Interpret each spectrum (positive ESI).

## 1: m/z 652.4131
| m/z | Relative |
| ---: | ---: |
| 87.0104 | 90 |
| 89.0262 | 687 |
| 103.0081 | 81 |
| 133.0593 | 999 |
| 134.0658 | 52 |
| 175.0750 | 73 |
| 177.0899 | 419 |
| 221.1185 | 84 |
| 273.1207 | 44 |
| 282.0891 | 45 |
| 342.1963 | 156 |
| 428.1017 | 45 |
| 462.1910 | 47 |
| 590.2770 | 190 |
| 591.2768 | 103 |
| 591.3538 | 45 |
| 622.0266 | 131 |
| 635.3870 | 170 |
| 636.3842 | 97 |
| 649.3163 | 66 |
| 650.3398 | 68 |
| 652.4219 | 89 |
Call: Candidate ion formulas, none certain: C41H54N3O4+ (65% of fragment height). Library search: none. Elutes at 0.4 min.

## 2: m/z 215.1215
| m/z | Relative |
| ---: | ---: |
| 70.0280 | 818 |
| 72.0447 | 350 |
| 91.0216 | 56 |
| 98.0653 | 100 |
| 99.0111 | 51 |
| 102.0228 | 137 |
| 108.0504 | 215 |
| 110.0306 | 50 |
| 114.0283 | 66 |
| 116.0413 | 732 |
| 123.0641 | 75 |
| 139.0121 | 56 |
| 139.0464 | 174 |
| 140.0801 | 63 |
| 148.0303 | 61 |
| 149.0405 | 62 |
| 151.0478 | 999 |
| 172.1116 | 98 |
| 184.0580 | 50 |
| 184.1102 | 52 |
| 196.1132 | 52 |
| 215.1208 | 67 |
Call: Small ions: 72.0447 C3H6NO+, 70.0280 C3H4NO+. No formula scored well. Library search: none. Elutes at 0.3 min.

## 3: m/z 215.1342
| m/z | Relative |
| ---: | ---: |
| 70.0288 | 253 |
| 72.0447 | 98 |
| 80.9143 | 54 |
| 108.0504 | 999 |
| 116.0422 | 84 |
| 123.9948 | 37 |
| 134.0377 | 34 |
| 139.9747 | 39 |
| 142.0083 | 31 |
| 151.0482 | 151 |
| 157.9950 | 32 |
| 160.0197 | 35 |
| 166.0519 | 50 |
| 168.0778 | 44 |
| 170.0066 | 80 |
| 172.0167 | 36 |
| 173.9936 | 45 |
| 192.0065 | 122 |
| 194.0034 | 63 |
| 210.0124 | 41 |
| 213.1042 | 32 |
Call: No formula scored well. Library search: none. Elutes at 0.3 min.

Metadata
Source: Rivulariaceae (cyanobacteria)
Acquired on: maXis
Preparation in this study: Cyanobacteria extracts and SPE fractions; UltiMate 3000 UPLC, Kinetex 1.7 um C18 column (50x2.1 mm), maXis Impact HD Q-TOF, ESI.
Method: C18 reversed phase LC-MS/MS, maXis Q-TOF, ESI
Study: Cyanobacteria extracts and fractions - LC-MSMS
Tags: Rivulariaceae, Cyanobacteria
